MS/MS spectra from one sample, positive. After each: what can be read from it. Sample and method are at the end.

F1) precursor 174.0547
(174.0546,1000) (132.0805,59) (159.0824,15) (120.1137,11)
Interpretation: Best ion formula, uncertain: C10H8NO2+. Elutes at 2.0 min.

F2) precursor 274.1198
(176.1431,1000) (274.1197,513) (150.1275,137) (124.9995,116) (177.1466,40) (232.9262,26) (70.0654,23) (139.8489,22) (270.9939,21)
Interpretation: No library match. Ranked ion formulas (unconfirmed): C12H21NO4P+ 0.54; C13H21ClNO3+ 0.14. If right, neutral C12H20NO4P, [M+H]+. Under C12H21NO4P+: assigned ions: 176.1431 C12H18N+, 150.1275 C10H16N+, 124.9995 C2H6O4P+. Neutral losses: H3PO4 to 176.1431. Elutes at 2.0 min.

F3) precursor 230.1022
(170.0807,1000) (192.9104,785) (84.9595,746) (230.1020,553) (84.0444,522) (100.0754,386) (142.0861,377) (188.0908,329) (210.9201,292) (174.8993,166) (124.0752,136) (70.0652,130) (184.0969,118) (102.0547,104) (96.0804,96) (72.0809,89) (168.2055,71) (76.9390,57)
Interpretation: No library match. No formula scored well. Neutral losses: C2H2O to 188.0908, CH2O2 to 184.0969, C2H4O2 to 170.0807, C6H10O4 to 84.0444. Low-mass fragments fit 170.0807 C8H12NO3+, 142.0861 C7H12NO2+, 124.0752 C7H10NO+, 102.0547 C4H8NO2+, 100.0754 C5H10NO+, 96.0804 C6H10N+, 84.0444 C4H6NO+, 72.0809 C4H10N+, 70.0652 C4H8N+. Possible markers: 84.0444 (glutamate or glutamine fragment). Elutes at 2.1 min.

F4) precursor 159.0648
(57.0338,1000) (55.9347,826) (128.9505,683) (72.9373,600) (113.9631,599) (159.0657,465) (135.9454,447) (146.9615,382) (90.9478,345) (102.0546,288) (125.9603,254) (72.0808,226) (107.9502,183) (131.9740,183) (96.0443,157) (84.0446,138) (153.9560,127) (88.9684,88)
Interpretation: Best ion formula, uncertain: C7H11O4+. Some main peaks are unassigned, so the spectrum may be mixed. Elutes at 2.1 min.

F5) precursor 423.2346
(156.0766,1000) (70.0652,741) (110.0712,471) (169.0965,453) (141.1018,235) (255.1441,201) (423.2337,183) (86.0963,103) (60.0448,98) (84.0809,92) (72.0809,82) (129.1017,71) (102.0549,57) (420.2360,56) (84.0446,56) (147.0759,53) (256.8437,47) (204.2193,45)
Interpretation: Likely formula C19H30N6O5 ([M+H]+, ion C19H31N6O5+). Elutes at 2.1 min.
Ranked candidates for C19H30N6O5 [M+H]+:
- CC(NC(=O)C1CCCN1)C(=O)NC(C(=O)NC(Cc1cnc[nH]1)C(=O)O)C(C)C (in silico) (13%)
- CC(N)C(=O)N1CCCC1C(=O)NC(C(=O)NC(Cc1cnc[nH]1)C(=O)O)C(C)C (in silico) (8%)
- not listed (79%)
Fragment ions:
- 60.0448 = C2H6NO+
- 70.0652 = C4H8N+
- 72.0809 = C4H10N+
- 84.0446 = C4H6NO+
- 84.0809 = C5H10N+
- 86.0963 = C5H12N+
- 102.0549 = C4H8NO2+
- 110.0712 = C5H8N3+
- 129.1017 = C6H13N2O+
- 141.1018 = C7H13N2O+
- 147.0759 = C5H11N2O3+
- 156.0766 = C6H10N3O2+
- 169.0965 = C8H13N2O2+
- 255.1441 = C11H19N4O3+
- 423.2337 = precursor

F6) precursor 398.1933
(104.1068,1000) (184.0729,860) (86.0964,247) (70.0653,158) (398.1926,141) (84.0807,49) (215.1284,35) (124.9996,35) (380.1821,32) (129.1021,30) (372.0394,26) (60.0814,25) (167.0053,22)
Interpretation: A weak lead: LPC 8:1;O, C16H32NO8P, [M+H]+. Elutes at 2.1 min.
Fragment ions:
- 70.0653 = C4H8N+
- 84.0807 = C5H10N+
- 86.0964 = C5H12N+
- 104.1068 = C5H14NO+
- 184.0729 = C5H15NO4P+
- 398.1926 = precursor

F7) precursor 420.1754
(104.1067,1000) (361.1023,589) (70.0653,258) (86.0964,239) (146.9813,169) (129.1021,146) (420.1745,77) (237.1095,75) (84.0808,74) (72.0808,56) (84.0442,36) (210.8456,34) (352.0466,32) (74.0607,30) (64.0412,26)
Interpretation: A weak lead: LPC 8:1;O, C16H32NO8P, [M+Na]+. Another ion of the same compound would help confirm this. Elutes at 2.1 min.
Fragment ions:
- 70.0653 = C4H8N+
- 72.0808 = C4H10N+
- 84.0808 = C5H10N+
- 86.0964 = C5H12N+
- 104.1067 = C5H14NO+
- 146.9813 = C2H5NaO4P+
- 237.1095 = C11H18NaO4+
- 361.1023 = C13H23NaO8P+ loss of C3H9N
- 420.1745 = precursor

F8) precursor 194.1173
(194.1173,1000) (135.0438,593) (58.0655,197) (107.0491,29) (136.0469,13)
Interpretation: Tentatively (4-carboxyphenyl)methyl-trimethylazanium, C[N+](C)(C)Cc1ccc(C(=O)O)cc1 (C11H16NO2, [M]+). Elutes at 2.2 min.
Ranked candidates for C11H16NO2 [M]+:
- (4-carboxyphenyl)methyl-trimethylazanium, C[N+](C)(C)Cc1ccc(C(=O)O)cc1 (58%)
- (3-carboxyphenyl)methyl-trimethylazanium, C[N+](C)(C)Cc1cccc(C(=O)O)c1 (6%)
- not listed (36%)
Fragment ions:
- 58.0655 = C3H8N+
- 107.0491 = C7H7O+ loss of C4H9NO
- 135.0438 = C8H7O2+ loss of C3H9N
- 194.1173 = precursor

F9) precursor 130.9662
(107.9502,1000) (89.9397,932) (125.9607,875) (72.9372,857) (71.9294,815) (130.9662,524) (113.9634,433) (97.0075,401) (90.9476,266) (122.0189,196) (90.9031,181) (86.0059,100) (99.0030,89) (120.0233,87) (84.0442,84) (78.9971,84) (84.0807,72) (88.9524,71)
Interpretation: Reads as iron adduct ion (FeC2H5NO2+). Elutes at 2.2 min.

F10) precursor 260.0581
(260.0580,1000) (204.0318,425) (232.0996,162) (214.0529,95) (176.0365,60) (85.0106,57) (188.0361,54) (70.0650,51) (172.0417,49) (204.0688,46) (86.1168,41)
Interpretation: Best ion formula, uncertain: C10H14NO5S+. Elutes at 2.3 min.
Fragment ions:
- 70.0650 = C4H8N+
- 85.0106 = C4H5S+
- 172.0417 = C7H10NO2S+ loss of C3H4O3
- 176.0365 = C6H10NO3S+ loss of C4H4O2
- 204.0318 = C7H10NO4S+ loss of C3H4O
- 204.0688 = C8H14NO3S+ loss of C2O2
- 214.0529 = C9H12NO3S+ loss of CH2O2
- 260.0580 = precursor

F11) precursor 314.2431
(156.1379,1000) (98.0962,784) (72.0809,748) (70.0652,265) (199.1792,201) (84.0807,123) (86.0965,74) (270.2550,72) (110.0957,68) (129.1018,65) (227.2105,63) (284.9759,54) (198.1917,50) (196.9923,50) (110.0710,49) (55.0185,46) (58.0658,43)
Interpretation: Best ion formula, uncertain: C16H32N3O3+. Elutes at 2.3 min.
Fragment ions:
- 55.0185 = C3H3O+
- 58.0658 = C3H8N+
- 70.0652 = C4H8N+
- 72.0809 = C4H10N+
- 84.0807 = C5H10N+
- 86.0965 = C5H12N+
- 98.0962 = C6H12N+
- 110.0710 = C5H8N3+
- 110.0957 = C7H12N+
- 129.1018 = C6H13N2O+
- 156.1379 = C9H18NO+
- 199.1792 = C11H23N2O+
- 227.2105 = C13H27N2O+ loss of C3H5NO2

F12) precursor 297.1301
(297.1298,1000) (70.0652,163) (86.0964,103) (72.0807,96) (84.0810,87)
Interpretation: Likely inorganic or metal-containing ion. This scan alone may not settle the call. Elutes at 2.4 min.

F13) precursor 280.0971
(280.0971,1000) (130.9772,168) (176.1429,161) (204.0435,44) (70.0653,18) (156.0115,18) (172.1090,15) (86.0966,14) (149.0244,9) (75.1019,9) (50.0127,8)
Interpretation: Tentatively CN(CCCc1ccccc1)CCS(=O)(=O)O (C12H19NO3S, [M+Na]+). Elutes at 2.4 min.
Ranked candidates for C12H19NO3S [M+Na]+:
- CN(CCCc1ccccc1)CCS(=O)(=O)O (56%)
- not listed (44%)
Fragment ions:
- 70.0653 = C4H8N+
- 86.0966 = C5H12N+
- 130.9772 = C2H4NaO3S+
- 156.0115 = C6H6NO2S+
- 172.1090 = C10H15NNa+
- 176.1429 = C12H18N+
- 280.0971 = precursor

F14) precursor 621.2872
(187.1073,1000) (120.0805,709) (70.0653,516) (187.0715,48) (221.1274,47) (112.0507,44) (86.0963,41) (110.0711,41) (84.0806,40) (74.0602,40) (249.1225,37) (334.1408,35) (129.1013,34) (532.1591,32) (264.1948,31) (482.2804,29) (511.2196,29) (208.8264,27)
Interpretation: Best ion formula, uncertain: C28H41N6O10+. Elutes at 2.4 min.
Fragment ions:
- 70.0653 = C4H8N+
- 86.0963 = C5H12N+
- 110.0711 = C5H8N3+
- 112.0507 = C4H6N3O+
- 120.0805 = C8H10N+
- 187.1073 = C8H15N2O3+
- 221.1274 = C12H17N2O2+

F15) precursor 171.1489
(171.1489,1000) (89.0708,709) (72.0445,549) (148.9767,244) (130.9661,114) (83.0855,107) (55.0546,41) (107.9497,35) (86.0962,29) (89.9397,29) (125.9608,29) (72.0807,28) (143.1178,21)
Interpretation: Tentatively 3-Cyclohexyl-1,1-dimethylurea, CN(C)C(=O)NC1CCCCC1 (C9H18N2O, [M+H]+). Elutes at 2.4 min.
Ranked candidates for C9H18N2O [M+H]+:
- 3-Cyclohexyl-1,1-dimethylurea, CN(C)C(=O)NC1CCCCC1 (58%)
- not listed (42%)
Fragment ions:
- 55.0546 = C4H7+
- 72.0445 = C3H6NO+ loss of C6H13N
- 83.0855 = C6H11+ loss of C3H8N2O
- 86.0962 = C5H12N+ loss of C4H7NO
- 89.0708 = C3H9N2O+ loss of C6H10
- 171.1489 = precursor

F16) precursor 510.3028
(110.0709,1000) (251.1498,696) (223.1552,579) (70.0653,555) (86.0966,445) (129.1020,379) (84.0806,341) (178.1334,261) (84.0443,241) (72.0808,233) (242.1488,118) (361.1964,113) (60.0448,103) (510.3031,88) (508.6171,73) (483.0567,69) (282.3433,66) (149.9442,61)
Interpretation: Likely formula C23H39N7O6 ([M+H]+, ion C23H40N7O6+). Elutes at 2.5 min.
Fragment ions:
- 60.0448 = C2H6NO+
- 70.0653 = C4H8N+
- 72.0808 = C4H10N+
- 84.0443 = C4H6NO+
- 84.0806 = C5H10N+
- 86.0966 = C5H12N+
- 110.0709 = C5H8N3+
- 129.1020 = C6H13N2O+
- 178.1334 = C10H16N3+
- 223.1552 = C11H19N4O+
- 242.1488 = C11H20N3O3+
- 251.1498 = C12H19N4O2+
- 361.1964 = C17H25N6O3+
- 510.3031 = precursor

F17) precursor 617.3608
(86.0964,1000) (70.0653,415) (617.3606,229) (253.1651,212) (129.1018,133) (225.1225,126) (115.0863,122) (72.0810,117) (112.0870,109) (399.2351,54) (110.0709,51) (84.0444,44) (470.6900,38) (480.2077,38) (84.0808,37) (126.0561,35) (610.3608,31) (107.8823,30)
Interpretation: Likely formula C26H48N8O9 ([M+H]+, ion C26H49N8O9+). Elutes at 2.5 min.
Fragment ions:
- 70.0653 = C4H8N+
- 72.0810 = C4H10N+
- 84.0444 = C4H6NO+
- 86.0964 = C5H12N+
- 110.0709 = C5H8N3+
- 112.0870 = C5H10N3+
- 115.0863 = C5H11N2O+
- 129.1018 = C6H13N2O+
- 225.1225 = C11H17N2O3+
- 399.2351 = C17H31N6O5+
- 617.3606 = precursor

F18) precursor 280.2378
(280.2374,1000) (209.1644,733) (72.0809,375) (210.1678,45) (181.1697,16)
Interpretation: Best ion formula, uncertain: C16H30N3O+. Elutes at 2.6 min.
Fragment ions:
- 72.0809 = C4H10N+
- 209.1644 = C12H21N2O+ loss of C4H9N
- 280.2374 = precursor

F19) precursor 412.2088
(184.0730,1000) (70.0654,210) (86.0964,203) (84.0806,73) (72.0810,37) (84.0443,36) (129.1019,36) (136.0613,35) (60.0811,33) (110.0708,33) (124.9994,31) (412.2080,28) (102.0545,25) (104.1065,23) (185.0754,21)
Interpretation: Likely formula C17H34NO8P ([M+H]+, ion C17H35NO8P+). Class: Glycerophospholipids. Elutes at 2.6 min.
Fragment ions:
- 70.0654 = C4H8N+
- 84.0806 = C5H10N+
- 86.0964 = C5H12N+
- 184.0730 = C5H15NO4P+
- 412.2080 = precursor

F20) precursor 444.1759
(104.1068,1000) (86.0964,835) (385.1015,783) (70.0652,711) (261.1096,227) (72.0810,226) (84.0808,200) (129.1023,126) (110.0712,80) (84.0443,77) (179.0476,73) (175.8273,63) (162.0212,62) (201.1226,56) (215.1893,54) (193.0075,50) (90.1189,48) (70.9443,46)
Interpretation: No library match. Ranked ion formulas (unconfirmed): C22H26N3O7+ 0.80. If right, neutral C22H25N3O7, [M+H]+. Under C22H26N3O7+: main product ions: 385.1015 C19H17N2O7+, 201.1226 C9H17N2O3+, 129.1023 C6H13N2O+, 110.0712 C5H8N3+, 104.1068 C5H14NO+, 86.0964 C5H12N+, 84.0808 C5H10N+, 84.0443 C4H6NO+, 72.0810 C4H10N+, 70.0652 C4H8N+. Neutral losses: C3H9N to 385.1015. Elutes at 2.6 min.

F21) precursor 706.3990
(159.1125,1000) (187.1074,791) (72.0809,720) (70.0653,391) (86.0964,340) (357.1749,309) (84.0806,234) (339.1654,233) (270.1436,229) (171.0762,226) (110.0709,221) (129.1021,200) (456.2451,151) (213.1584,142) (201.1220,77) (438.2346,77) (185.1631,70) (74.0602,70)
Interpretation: Best ion formula, uncertain: C30H56N7O12+. This scan alone may not settle the call. Elutes at 2.6 min.
Ranked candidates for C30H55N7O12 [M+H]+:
- CC(C)CC(NC(=O)C(NC(=O)C(CO)NC(=O)C(NC(=O)C(NC(=O)C(N)CO)C(C)C)C(C)O)C(C)C)C(=O)NC(C(=O)O)C(C)O (in silico) (11%)
- not listed (89%)
Fragment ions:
- 70.0653 = C4H8N+
- 72.0809 = C4H10N+
- 74.0602 = C3H8NO+
- 84.0806 = C5H10N+
- 86.0964 = C5H12N+
- 110.0709 = C5H8N3+
- 129.1021 = C6H13N2O+
- 159.1125 = C7H15N2O2+
- 171.0762 = C7H11N2O3+
- 187.1074 = C8H15N2O3+
- 270.1436 = C12H20N3O4+
- 438.2346 = C20H32N5O6+
- 456.2451 = C20H34N5O7+

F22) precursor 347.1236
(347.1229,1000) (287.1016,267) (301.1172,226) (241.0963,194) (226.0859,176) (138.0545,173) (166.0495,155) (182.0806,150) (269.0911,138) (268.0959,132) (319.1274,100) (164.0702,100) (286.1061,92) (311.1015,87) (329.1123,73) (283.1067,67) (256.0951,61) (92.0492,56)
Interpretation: Likely formula C17H18N2O6 ([M+H]+, ion C17H19N2O6+). Elutes at 2.7 min.
Fragment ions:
- 92.0492 = C6H6N+
- 138.0545 = C7H8NO2+
- 164.0702 = C9H10NO2+
- 166.0495 = C8H8NO3+
- 182.0806 = C9H12NO3+
- 226.0859 = C14H12NO2+
- 241.0963 = C14H13N2O2+
- 268.0959 = C16H14NO3+ loss of CH5NO3
- 269.0911 = C15H13N2O3+ loss of C2H6O3
- 283.1067 = C16H15N2O3+ loss of CH2O2 + H2O
- 286.1061 = C16H16NO4+ loss of CH3NO2
- 287.1016 = C15H15N2O4+ loss of C2H4O2
- 301.1172 = C16H17N2O4+ loss of CH2O2
- 311.1015 = C17H15N2O4+ loss of 2 H2O
- 319.1274 = C16H19N2O5+ loss of CO
- 329.1123 = C17H17N2O5+ loss of H2O
- 347.1229 = precursor

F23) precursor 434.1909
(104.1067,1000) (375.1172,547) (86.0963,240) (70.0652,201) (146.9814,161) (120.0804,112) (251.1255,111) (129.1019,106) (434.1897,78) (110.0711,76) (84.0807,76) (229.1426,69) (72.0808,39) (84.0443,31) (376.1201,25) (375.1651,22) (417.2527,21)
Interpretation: A weak lead: LPC 9:1;O, C17H34NO8P, [M+Na]+. Elutes at 2.7 min.
Fragment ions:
- 70.0652 = C4H8N+
- 84.0807 = C5H10N+
- 86.0963 = C5H12N+
- 104.1067 = C5H14NO+
- 120.0804 = C8H10N+
- 146.9814 = C2H5NaO4P+
- 229.1426 = C12H21O4+
- 251.1255 = C12H20NaO4+
- 375.1172 = C14H25NaO8P+ loss of C3H9N
- 434.1897 = precursor

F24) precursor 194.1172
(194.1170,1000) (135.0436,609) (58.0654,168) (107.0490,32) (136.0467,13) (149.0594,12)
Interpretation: Tentatively (4-carboxyphenyl)methyl-trimethylazanium, C[N+](C)(C)Cc1ccc(C(=O)O)cc1 (C11H16NO2, [M]+). Elutes at 2.7 min.
Ranked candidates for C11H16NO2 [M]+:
- (4-carboxyphenyl)methyl-trimethylazanium, C[N+](C)(C)Cc1ccc(C(=O)O)cc1 (58%)
- (3-carboxyphenyl)methyl-trimethylazanium, C[N+](C)(C)Cc1cccc(C(=O)O)c1 (6%)
- not listed (36%)
Fragment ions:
- 58.0654 = C3H8N+
- 107.0490 = C7H7O+ loss of C4H9NO
- 135.0436 = C8H7O2+ loss of C3H9N
- 194.1170 = precursor

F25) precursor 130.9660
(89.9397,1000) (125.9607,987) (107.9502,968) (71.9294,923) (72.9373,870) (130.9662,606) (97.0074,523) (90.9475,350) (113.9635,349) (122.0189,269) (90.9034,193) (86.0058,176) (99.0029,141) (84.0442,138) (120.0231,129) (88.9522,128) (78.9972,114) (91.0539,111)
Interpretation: Reads as iron adduct ion (FeC2H5NO2+). Elutes at 2.7 min.

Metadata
Organism: Mus musculus
Acquired on: Q Exactive
Study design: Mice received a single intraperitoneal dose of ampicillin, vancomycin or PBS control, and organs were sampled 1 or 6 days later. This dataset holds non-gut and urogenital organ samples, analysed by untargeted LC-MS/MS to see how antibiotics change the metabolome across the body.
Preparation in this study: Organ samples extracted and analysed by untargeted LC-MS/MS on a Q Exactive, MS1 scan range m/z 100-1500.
Material: thymus
Sex: female
Dataset: ABX 3D Mouse Plates 22-28
Tags: 3DMouse
Repository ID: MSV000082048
